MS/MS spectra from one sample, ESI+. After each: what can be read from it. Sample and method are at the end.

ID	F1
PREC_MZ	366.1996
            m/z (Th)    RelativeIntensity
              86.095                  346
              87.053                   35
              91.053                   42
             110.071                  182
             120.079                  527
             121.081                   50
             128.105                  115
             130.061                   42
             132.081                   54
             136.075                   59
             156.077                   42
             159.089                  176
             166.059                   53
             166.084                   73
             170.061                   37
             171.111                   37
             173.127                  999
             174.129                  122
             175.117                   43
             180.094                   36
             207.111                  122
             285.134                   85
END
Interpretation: [M+H]+ of C18H27N3O5; a weak lead is Ser-Leu-Phe, CC(C)CC(NC(=O)C(N)CO)C(=O)NC(Cc1ccccc1)C(=O)O or something close to it. Eluted at 197 s.
Possible structures for C18H27N3O5 [M+H]+ (probability): Ser-Leu-Phe, CC(C)CC(NC(=O)C(N)CO)C(=O)NC(Cc1ccccc1)C(=O)O (25%); Ser-Ile-Phe, CCC(C)C(NC(=O)C(N)CO)C(=O)NC(Cc1ccccc1)C(=O)O (7%); none of these (68%)
Peak formulas, by exact mass: 86.095 = C5H12N+; 91.053 = C7H7+; 110.071 = C5H8N3+; 130.061 = C4H8N3O2+; 132.081 = C9H10N+; 136.075 = C8H10NO+; 166.059 = C7H8N3O2+; 173.127 = C8H17N2O2+ (C10H11NO3 lost); 207.111 = C11H15N2O2+ (C7H13NO3 lost)

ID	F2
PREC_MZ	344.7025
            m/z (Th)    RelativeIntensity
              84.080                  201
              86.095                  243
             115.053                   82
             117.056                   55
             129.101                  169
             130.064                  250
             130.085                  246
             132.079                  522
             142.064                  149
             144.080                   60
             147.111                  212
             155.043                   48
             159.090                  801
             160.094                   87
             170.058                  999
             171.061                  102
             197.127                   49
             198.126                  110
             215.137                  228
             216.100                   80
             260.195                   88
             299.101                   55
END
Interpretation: Low-mass fragments fit 144.080 C10H10N+, 142.064 C10H8N+, 132.079 C9H10N+, 130.064 C9H8N+, 115.053 C9H7+, 86.095 C5H12N+, 84.080 C5H10N+. Often a marker: 130.064 (indole methylene), 86.095 (leucine or isoleucine immonium), 84.080 (lysine or pipecolate immonium); isomers are possible. Eluted at 198 s.

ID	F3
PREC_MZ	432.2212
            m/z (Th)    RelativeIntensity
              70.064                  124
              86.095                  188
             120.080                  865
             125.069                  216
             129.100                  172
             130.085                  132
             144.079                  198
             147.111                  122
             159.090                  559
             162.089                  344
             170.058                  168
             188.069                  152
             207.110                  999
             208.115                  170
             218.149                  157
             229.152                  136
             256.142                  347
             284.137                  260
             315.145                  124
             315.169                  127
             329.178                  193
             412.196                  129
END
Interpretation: Low-mass fragments fit 159.090 C10H11N2+, 147.111 C6H15N2O2+, 144.079 C10H10N+, 86.095 C5H12N+, 70.064 C4H8N+. Often a marker: 159.090 (tryptophan immonium), 86.095 (leucine or isoleucine immonium); isomers are possible. Eluted at 198 s.

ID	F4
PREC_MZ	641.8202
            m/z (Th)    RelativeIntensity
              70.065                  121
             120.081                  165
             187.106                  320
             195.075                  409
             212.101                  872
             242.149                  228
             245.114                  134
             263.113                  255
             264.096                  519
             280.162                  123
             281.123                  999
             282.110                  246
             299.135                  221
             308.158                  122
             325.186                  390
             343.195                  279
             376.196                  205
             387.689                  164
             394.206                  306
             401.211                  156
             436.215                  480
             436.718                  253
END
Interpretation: Low-mass fragments fit 70.065 C4H8N+. Eluted at 198 s.

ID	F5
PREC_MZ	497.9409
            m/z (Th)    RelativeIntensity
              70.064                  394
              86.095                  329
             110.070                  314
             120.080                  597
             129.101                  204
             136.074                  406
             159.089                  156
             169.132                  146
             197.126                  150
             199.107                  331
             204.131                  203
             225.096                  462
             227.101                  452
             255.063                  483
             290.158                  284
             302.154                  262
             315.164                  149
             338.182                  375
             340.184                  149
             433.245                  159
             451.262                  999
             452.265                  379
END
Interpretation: Low-mass fragments fit 86.095 C5H12N+, 70.064 C4H8N+. Often a marker: 86.095 (leucine or isoleucine immonium), 70.064 (proline immonium); isomers are possible. Eluted at 199 s.

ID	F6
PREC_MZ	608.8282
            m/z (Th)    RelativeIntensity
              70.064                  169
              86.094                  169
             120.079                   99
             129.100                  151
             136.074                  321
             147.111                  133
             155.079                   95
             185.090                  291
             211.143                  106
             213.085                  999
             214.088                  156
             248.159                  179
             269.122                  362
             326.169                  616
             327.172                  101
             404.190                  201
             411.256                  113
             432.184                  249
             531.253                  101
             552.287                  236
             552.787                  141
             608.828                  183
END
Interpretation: Low-mass fragments fit 147.111 C6H15N2O2+, 70.064 C4H8N+. Often a marker: 70.064 (proline immonium); isomers are possible. Eluted at 200 s.

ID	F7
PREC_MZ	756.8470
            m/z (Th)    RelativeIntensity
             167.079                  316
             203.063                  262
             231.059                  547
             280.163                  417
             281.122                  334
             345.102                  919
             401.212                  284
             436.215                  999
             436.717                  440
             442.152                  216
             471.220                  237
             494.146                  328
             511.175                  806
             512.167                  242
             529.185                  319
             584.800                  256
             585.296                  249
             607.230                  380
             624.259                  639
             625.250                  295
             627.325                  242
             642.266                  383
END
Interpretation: No confident match or formula. Eluted at 202 s.

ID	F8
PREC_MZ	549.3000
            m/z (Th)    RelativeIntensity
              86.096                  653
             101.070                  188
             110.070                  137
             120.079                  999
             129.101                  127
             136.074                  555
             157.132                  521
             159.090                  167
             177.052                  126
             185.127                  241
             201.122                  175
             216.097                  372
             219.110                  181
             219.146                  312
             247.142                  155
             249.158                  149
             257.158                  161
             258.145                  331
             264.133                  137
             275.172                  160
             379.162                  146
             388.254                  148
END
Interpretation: Low-mass fragments fit 159.090 C10H11N2+, 101.070 C4H9N2O+, 86.096 C5H12N+. Often a marker: 159.090 (tryptophan immonium), 86.096 (leucine or isoleucine immonium); isomers are possible. Eluted at 205 s.

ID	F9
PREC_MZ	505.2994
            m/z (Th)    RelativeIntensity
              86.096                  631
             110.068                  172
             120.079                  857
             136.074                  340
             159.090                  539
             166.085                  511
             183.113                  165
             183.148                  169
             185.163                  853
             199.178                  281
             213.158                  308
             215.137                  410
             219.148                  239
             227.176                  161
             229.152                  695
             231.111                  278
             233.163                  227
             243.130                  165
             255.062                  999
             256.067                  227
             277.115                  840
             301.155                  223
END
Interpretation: C26H41N4O6+; most likely C26H40N4O6 as [M+H]+. No structure assigned. A better scan would help confirm this. Eluted at 205 s.
Peak formulas, by exact mass: 86.096 = C5H12N+; 136.074 = C8H10NO+; 159.090 = C10H11N2+; 166.085 = C9H12NO2+; 183.148 = C10H19N2O+; 185.163 = C10H21N2O+; 199.178 = C11H23N2O+; 213.158 = C11H21N2O2+; 215.137 = C10H19N2O3+; 219.148 = C13H19N2O+; 229.152 = C11H21N2O3+; 231.111 = C13H15N2O2+; 233.163 = C14H21N2O+; 243.130 = C11H19N2O4+; 277.115 = C14H17N2O4+

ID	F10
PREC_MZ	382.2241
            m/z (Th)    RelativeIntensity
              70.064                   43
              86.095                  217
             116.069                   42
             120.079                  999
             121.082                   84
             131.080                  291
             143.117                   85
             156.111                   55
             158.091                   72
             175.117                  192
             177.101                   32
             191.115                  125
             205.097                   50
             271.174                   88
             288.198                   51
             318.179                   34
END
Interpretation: Low-mass fragments fit 158.091 C6H12N3O2+, 143.117 C7H15N2O+, 131.080 C5H11N2O2+, 86.095 C5H12N+. Often a marker: 86.095 (leucine or isoleucine immonium); isomers are possible. Eluted at 206 s.

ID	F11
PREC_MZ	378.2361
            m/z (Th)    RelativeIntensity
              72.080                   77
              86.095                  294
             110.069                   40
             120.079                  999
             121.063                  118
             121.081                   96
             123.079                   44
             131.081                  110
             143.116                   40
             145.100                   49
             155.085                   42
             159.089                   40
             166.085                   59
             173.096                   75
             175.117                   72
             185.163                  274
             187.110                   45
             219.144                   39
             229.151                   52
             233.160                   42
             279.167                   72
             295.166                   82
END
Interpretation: [M+H]+ of C20H31N3O4; a weak lead is Val-Phe-Leu, CC(C)CC(NC(=O)C(Cc1ccccc1)NC(=O)C(N)C(C)C)C(=O)O or something close to it. Eluted at 206 s.
Possible structures for C20H31N3O4 [M+H]+ (probability): Val-Phe-Leu, CC(C)CC(NC(=O)C(Cc1ccccc1)NC(=O)C(N)C(C)C)C(=O)O (7%); Val-Phe-Ile, CCC(C)C(NC(=O)C(Cc1ccccc1)NC(=O)C(N)C(C)C)C(=O)O (5%); Val-Leu-Phe, CC(C)CC(NC(=O)C(N)C(C)C)C(=O)NC(Cc1ccccc1)C(=O)O (4%); none of these (84%)
Peak formulas, by exact mass: 72.080 = C4H10N+; 86.095 = C5H12N+; 121.063 = C6H7N3+•; 123.079 = C8H11O+; 131.081 = C5H11N2O2+; 145.100 = C11H13+; 155.085 = C12H11+; 166.085 = C9H12NO2+; 173.096 = C12H13O+; 185.163 = C10H21N2O+ (C10H11NO3 lost); 187.110 = C13H15O+ (C7H17N3O3 lost); 279.167 = C15H23N2O3+ (C5H9NO lost)

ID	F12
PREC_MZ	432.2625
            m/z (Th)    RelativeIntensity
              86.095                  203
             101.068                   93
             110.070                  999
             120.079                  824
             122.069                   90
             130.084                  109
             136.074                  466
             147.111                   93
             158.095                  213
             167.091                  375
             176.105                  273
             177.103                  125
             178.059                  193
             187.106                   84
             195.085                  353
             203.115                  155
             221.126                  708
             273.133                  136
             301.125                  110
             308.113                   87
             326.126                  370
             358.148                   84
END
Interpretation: Low-mass fragments fit 158.095 C11H12N+, 147.111 C6H15N2O2+, 110.070 C5H8N3+, 86.095 C5H12N+. Often a marker: 110.070 (histidine immonium), 86.095 (leucine or isoleucine immonium); isomers are possible. Eluted at 207 s.

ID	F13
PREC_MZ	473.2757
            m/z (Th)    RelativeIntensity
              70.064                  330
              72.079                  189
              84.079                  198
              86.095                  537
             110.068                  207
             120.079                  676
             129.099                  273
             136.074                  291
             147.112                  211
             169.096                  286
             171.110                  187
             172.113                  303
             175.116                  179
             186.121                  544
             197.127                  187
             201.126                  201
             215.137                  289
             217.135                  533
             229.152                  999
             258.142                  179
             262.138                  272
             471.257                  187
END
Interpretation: C22H41N4O5S+; most likely C22H40N4O5S as [M+H]+. No structure assigned. A better scan would help confirm this. Eluted at 210 s.
Peak formulas, by exact mass: 70.064 = C4H8N+; 72.079 = C4H10N+; 84.079 = C5H10N+; 86.095 = C5H12N+; 136.074 = C8H10NO+; 147.112 = C6H15N2O2+; 169.096 = C8H13N2O2+; 172.113 = C9H18NS+; 186.121 = C8H16N3O2+; 197.127 = C10H17N2O2+; 201.126 = C14H17O+; 215.137 = C10H19N2O3+; 217.135 = C10H21N2OS+; 229.152 = C11H21N2O3+; 262.138 = C10H20N3O5+

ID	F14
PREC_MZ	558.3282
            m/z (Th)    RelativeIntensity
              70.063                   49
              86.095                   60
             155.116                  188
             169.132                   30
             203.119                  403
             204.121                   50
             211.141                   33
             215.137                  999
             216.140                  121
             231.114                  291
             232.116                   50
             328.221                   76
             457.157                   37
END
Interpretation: Tentative composition C29H44N5O6+. A better scan would help confirm this. Eluted at 218 s.
Possible structures for C29H43N5O6 [M+H]+ (probability): CC(C)C(N)C(=O)NC(C(=O)N1CCCC1C(=O)N1CCCC1C(=O)NC(Cc1ccccc1)C(=O)O)C(C)C (49%); none of these (51%)
Peak formulas, by exact mass: 86.095 = C5H12N+; 155.116 = C8H15N2O+; 215.137 = C10H19N2O3+; 231.114 = C18H15+; 328.221 = C16H30N3O4+

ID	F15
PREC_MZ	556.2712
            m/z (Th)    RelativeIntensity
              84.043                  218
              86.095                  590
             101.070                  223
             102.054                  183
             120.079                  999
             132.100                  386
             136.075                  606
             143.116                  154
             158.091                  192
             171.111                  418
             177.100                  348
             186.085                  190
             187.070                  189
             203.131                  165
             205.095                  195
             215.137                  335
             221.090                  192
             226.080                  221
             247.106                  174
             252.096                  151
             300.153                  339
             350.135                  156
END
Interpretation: Low-mass fragments fit 102.054 C4H8NO2+, 101.070 C4H9N2O+, 86.095 C5H12N+, 84.043 C4H6NO+. Often a marker: 86.095 (leucine or isoleucine immonium), 84.043 (glutamate or glutamine fragment); isomers are possible. Eluted at 219 s.

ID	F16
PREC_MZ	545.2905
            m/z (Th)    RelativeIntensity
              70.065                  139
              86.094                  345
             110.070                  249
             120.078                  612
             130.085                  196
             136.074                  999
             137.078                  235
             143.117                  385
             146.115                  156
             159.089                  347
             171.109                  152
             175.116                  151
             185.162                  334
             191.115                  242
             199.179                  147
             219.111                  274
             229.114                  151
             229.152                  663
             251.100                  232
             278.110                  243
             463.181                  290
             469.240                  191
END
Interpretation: Tentative composition C23H41N6O9+. This spectrum alone may not be enough to confirm it. Eluted at 220 s.
Peak formulas, by exact mass: 70.065 = C4H8N+; 110.070 = C5H8N3+; 130.085 = C6H12NO2+; 136.074 = C8H10NO+; 143.117 = C7H15N2O+; 199.179 = C11H23N2O+; 219.111 = C12H15N2O2+; 229.114 = C8H15N5O3+•; 229.152 = C11H21N2O3+; 251.100 = C12H15N2O4+; 278.110 = C13H16N3O4+; 469.240 = C20H33N6O7+ (C3H8O2 lost)

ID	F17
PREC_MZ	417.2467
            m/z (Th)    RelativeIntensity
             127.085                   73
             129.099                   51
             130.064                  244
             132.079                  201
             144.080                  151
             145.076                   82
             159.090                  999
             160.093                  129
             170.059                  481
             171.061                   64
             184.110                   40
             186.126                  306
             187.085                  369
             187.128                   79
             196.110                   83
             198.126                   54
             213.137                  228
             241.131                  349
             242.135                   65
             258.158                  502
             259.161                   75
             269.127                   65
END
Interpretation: [M+H]+ of C22H32N4O4; a weak lead is CC(C)CC(NC(=O)C(NC(=O)C(N)Cc1c[nH]c2ccccc12)C(C)C)C(=O)O or something close to it. Eluted at 221 s.
Possible structures for C22H32N4O4 [M+H]+ (probability): CC(C)CC(NC(=O)C(NC(=O)C(N)Cc1c[nH]c2ccccc12)C(C)C)C(=O)O (24%); CCC(C)C(NC(=O)C(NC(=O)C(N)Cc1c[nH]c2ccccc12)C(C)C)C(=O)O (7%); none of these (69%)
Peak formulas, by exact mass: 127.085 = C6H11N2O+; 130.064 = C9H8N+; 132.079 = C9H10N+; 144.080 = C10H10N+; 145.076 = C9H9N2+; 159.090 = C10H11N2+; 170.059 = C11H8NO+; 186.126 = C13H16N+; 187.085 = C11H11N2O+; 196.110 = C14H14N+; 198.126 = C14H16N+; 213.137 = C14H17N2+; 241.131 = C15H17N2O+ (C7H16N2O3 lost); 258.158 = C15H20N3O+ (C7H13NO3 lost); 269.127 = C16H17N2O2+ (C6H16N2O2 lost)

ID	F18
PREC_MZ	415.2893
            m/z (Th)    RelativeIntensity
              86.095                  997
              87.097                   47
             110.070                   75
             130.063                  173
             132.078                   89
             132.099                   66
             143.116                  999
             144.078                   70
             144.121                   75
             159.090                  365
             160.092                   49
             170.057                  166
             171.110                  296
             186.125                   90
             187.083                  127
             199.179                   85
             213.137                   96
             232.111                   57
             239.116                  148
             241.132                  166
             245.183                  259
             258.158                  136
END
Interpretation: C20H39N4O5+; most likely C20H38N4O5 as [M+H]+. No structure assigned. Eluted at 222 s.
Peak formulas, by exact mass: 86.095 = C5H12N+; 110.070 = C5H8N3+; 130.063 = C9H8N+; 143.116 = C7H15N2O+; 159.090 = C10H11N2+; 171.110 = C8H15N2O2+; 186.125 = C13H16N+; 199.179 = C11H23N2O+; 213.137 = C14H17N2+; 245.183 = C12H25N2O3+ (C8H14N2O2 lost); 258.158 = C17H22O2+•

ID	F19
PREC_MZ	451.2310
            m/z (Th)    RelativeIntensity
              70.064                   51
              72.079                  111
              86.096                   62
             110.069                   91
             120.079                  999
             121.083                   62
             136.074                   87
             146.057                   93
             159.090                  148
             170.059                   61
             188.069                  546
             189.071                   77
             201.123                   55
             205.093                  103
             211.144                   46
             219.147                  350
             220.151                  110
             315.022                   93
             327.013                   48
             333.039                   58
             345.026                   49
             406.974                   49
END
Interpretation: [M+H]+ of C25H30N4O4; a weak lead is CC(C)C(N)C(=O)NC(Cc1ccccc1)C(=O)NC(Cc1c[nH]c2ccccc12)C(=O)O or something close to it. Eluted at 223 s.
Possible structures for C25H30N4O4 [M+H]+ (probability): CC(C)C(N)C(=O)NC(Cc1ccccc1)C(=O)NC(Cc1c[nH]c2ccccc12)C(=O)O (61%); CC(C)C(NC(=O)C(N)Cc1ccccc1)C(=O)NC(Cc1c[nH]c2ccccc12)C(=O)O (13%); none of these (26%)
Peak formulas, by exact mass: 70.064 = C4H8N+; 72.079 = C4H10N+; 86.096 = C5H12N+; 136.074 = C8H10NO+; 159.090 = C10H11N2+; 170.059 = C11H8NO+; 188.069 = C11H10NO2+; 201.123 = C9H17N2O3+; 211.144 = C11H19N2O2+; 219.147 = C13H19N2O+

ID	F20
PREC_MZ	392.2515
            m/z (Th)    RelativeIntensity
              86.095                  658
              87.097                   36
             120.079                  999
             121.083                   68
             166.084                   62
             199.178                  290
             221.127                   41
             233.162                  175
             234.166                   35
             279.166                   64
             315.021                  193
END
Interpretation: [M+H]+ of C21H33N3O4; a weak lead is Phe-Leu-Ile, CCC(C)C(NC(=O)C(CC(C)C)NC(=O)C(N)Cc1ccccc1)C(=O)O or something close to it. Eluted at 224 s.
Peak formulas, by exact mass: 86.095 = C5H12N+; 166.084 = C9H12NO2+; 199.178 = C11H23N2O+ (C10H11NO3 lost); 221.127 = C12H17N2O2+ (C9H17NO2 lost); 233.162 = C14H21N2O+ (C7H13NO3 lost); 279.166 = C15H23N2O3+ (C6H11NO lost)

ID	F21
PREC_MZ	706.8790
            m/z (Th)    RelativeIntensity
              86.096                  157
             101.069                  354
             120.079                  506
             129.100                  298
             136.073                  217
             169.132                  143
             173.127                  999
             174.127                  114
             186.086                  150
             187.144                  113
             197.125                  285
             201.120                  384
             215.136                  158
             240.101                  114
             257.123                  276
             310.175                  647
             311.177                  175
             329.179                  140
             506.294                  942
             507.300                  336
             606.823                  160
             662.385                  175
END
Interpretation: Low-mass fragments fit 101.069 C4H9N2O+, 86.096 C5H12N+. Often a marker: 86.096 (leucine or isoleucine immonium); isomers are possible. Eluted at 227 s.

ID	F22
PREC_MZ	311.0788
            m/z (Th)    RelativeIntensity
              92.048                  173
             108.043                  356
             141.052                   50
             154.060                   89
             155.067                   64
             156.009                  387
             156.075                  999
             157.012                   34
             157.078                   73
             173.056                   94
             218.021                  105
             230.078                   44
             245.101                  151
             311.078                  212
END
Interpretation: [M+H]+ of C12H14N4O4S, probably Sulfadimethoxine, COc1cc(NS(=O)(=O)c2ccc(N)cc2)nc(OC)n1. Eluted at 229 s.
Possible structures for C12H14N4O4S [M+H]+ (probability): Sulfadimethoxine, COc1cc(NS(=O)(=O)c2ccc(N)cc2)nc(OC)n1 (79%); sulphamoprine, COc1cc(OC)nc(NS(=O)(=O)c2ccc(N)cc2)n1 (9%); Sulfadoxine, COc1ncnc(NS(=O)(=O)c2ccc(N)cc2)c1OC (5%); none of these (7%)
Peak formulas, by exact mass: 92.048 = C6H6N+ (*c1ccc(N)cc1); 108.043 = C6H6NO+; 154.060 = C6H8N3O2+ (*Nc1cc(OC)nc(OC)n1); 156.009 = C6H6NO2S+ (*S(=O)(=O)c1ccc(N)cc1); 156.075 = C6H10N3O2+ (*Nc1cc(OC)nc(OC)n1); 218.021 = C6H8N3O4S+ (*S(=O)(=O)Nc1cc(OC)nc(OC)n1); 245.101 = C12H13N4O2+ (H2O2S lost); 311.078 = C12H15N4O4S+ precursor

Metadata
Source: Mus musculus
Acquired on: maXis
Study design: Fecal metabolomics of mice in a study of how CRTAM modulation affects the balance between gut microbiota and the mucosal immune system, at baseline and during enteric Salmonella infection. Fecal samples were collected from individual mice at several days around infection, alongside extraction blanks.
Time: day 15
Extract: 50% methanol
Treatment: Salmonella infection
Sex: female
Health: unhealthy (Salmonella infected)
Method: C18 reverse phase, positive ESI, Bruker maXis Impact
Material: feces
Title: SEED - Mouse Fecal Samples
